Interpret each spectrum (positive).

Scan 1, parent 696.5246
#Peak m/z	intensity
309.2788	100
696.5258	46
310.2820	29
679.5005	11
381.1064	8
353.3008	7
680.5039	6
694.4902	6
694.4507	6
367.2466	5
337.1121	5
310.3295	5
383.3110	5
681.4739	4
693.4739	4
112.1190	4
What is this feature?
Tentative composition C36H74NO11+. Retention time: 467 s.
Annotated peaks: 696.5258: C36H74NO11+ (precursor); 679.5005: C36H71O11+ loss of NH3; 367.2466: C21H35O5+; 337.1121: C13H21O10+; 309.2788: C20H37O2+
Ranked candidates for C36H70O11 [M+NH4]+: CCCCCCCCC=CCCCCCCCC(=O)OCCOCCOCCOCCOCCOCCOCCOCCOCCO 29%; none of these 71%

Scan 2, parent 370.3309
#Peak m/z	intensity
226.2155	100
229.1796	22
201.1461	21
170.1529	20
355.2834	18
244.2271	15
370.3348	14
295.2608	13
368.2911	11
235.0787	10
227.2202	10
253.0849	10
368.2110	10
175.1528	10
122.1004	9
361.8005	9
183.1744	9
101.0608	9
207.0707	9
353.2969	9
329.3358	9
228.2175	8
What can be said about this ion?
Tentative composition C22H44NO3+. Retention time: 468 s.
Annotated peaks: 295.2608: C19H35O2+ loss of C3H9NO; 244.2271: C14H30NO2+ loss of C8H14O; 229.1796: C13H25O3+ loss of C9H19N; 226.2155: C14H28NO+ loss of C8H16O2; 183.1744: C12H23O+ loss of C10H21NO2; 170.1529: C10H20NO+

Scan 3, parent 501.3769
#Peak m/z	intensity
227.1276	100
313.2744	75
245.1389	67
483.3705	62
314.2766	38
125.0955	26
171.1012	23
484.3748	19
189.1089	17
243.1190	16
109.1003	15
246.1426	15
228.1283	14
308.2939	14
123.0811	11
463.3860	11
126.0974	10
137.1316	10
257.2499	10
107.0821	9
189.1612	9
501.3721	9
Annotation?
Tentative composition C28H53O7+. This ion alone may not settle the call. Retention time: 472 s.
Annotated peaks: 501.3721: C28H53O7+ (precursor); 313.2744: C19H37O3+ loss of C9H16O4; 245.1389: C12H21O5+; 227.1276: C12H19O4+; 171.1012: C9H15O3+; 137.1316: C10H17+; 125.0955: C8H13O+; 109.1003: C8H13+

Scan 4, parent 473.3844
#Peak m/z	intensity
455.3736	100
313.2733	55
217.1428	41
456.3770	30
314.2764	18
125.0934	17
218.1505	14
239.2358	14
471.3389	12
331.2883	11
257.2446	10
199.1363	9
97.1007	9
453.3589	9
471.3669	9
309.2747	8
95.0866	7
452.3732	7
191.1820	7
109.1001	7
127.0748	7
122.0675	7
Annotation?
Tentative composition C27H53O6+. Retention time: 478 s.
Annotated peaks: 455.3736: C27H51O5+ loss of H2O; 313.2733: C19H37O3+ loss of C8H16O3; 239.2358: C16H31O+; 217.1428: C11H21O4+; 127.0748: C7H11O2+; 109.1001: C8H13+; 97.1007: C7H13+

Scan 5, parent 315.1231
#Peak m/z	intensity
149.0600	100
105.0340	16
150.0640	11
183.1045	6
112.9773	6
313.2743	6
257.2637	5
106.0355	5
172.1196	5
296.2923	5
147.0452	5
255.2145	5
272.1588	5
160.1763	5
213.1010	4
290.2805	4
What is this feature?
[M+H]+ of C18H18O5; a weak lead is Diethylene glycol dibenzoate, O=C(OCCOCCOC(=O)c1ccccc1)c1ccccc1 or something close to it. This scan alone may not settle the call. Retention time: 483 s.
Annotated peaks: 149.0600: C9H9O2+ loss of C9H10O3; 105.0340: C7H5O+
Ranked candidates for C18H18O5 [M+H]+: Diethylene glycol dibenzoate, O=C(OCCOCCOC(=O)c1ccccc1)c1ccccc1 31%; none of these 69%

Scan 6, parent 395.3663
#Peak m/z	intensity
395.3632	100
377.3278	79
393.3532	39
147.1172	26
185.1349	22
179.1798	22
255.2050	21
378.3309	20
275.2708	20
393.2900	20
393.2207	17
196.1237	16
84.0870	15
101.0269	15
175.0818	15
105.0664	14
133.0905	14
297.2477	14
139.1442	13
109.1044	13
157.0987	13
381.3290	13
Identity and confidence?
Tentative composition C29H47+. This ion alone may not settle the call. Much of the strong signal is not assigned to this ion. Retention time: 483 s.

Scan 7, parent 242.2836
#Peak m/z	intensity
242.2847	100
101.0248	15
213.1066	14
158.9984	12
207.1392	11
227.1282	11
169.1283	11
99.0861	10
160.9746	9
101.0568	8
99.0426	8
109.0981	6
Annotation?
Tentative composition C16H36N+. This scan alone may not settle the call. Retention time: 486 s.

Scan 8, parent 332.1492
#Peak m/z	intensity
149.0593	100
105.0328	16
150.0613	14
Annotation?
Tentative composition C18H22NO5+. This scan alone may not settle the call. Retention time: 490 s.
Annotated peaks: 149.0593: C9H9O2+ loss of C9H13NO3; 105.0328: C7H5O+

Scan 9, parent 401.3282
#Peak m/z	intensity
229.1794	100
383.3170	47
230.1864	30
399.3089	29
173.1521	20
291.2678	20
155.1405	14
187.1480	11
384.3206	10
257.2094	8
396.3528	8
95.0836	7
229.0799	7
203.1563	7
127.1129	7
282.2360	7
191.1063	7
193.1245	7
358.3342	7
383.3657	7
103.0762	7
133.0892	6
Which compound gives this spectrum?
Tentative composition C23H45O5+. Retention time: 493 s.
Annotated peaks: 291.2678: C20H35O+ loss of C3H10O4; 257.2094: C15H29O3+ loss of C8H16O2; 229.1794: C13H25O3+ loss of C10H20O2; 191.1063: C12H15O2+; 187.1480: C14H19+; 173.1521: C10H21O2+

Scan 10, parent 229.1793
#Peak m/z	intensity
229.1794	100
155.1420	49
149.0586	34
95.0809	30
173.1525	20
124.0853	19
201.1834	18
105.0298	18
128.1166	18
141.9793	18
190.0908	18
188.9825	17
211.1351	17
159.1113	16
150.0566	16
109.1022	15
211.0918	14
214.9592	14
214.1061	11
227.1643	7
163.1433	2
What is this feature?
Tentative composition C13H25O3+. Much of the strong signal is not assigned to this ion. Retention time: 494 s.

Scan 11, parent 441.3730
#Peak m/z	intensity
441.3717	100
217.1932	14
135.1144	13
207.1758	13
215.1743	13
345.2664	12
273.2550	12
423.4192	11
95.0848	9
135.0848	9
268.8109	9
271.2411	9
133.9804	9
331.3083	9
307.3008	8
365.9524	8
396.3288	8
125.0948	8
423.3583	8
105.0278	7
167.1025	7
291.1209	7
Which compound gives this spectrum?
Composition C30H49O2+; not identified further. Retention time: 496 s.

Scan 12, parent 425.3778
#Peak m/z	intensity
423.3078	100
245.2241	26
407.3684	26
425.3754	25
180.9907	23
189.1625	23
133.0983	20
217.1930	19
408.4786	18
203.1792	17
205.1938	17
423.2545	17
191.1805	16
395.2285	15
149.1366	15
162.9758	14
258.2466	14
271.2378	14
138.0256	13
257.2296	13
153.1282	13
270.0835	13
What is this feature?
Tentative composition C30H49O+. Much of the strong signal is not assigned to this ion. Retention time: 497 s.

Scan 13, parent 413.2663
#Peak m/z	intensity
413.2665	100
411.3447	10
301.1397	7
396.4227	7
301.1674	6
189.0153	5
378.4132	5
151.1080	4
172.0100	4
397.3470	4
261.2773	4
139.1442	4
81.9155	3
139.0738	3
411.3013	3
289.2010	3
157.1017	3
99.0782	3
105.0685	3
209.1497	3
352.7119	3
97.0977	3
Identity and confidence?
Tentative composition C24H38NaO4+. Retention time: 509 s.

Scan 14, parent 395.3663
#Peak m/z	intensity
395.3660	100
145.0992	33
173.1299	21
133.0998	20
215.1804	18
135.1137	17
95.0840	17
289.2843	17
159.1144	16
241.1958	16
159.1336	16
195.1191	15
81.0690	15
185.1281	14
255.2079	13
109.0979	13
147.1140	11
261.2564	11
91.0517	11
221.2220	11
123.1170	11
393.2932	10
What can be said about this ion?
Composition C29H47+; not identified further. This scan alone may not settle the call. Much of the strong signal is not assigned to this ion. Retention time: 516 s.

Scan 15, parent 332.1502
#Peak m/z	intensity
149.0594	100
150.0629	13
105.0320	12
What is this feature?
Tentative composition C18H22NO5+. This ion alone may not settle the call. Retention time: 525 s.
Annotated peaks: 149.0594: C9H9O2+ loss of C9H13NO3

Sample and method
Organism: Homo sapiens
Acquired on: maXis
Preparation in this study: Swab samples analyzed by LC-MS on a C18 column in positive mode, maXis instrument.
Method: C18 column, positive mode, maXis
Material: skin swab, chest
Data set: Surferbiome London
MassIVE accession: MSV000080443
